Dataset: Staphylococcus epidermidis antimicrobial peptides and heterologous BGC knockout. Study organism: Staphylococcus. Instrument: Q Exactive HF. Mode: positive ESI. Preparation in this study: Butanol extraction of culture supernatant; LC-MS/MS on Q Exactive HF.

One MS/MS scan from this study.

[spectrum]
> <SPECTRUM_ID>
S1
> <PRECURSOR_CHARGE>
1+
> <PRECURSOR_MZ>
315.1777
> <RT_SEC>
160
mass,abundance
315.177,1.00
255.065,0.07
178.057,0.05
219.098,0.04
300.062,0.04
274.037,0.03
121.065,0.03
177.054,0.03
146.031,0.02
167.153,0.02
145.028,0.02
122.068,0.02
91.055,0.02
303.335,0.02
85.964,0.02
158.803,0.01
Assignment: Fragments with one fitting formula: 121.065 C8H9O+, 91.055 C7H7+. Often a marker: 91.055 (benzyl or tropylium); isomers are possible.
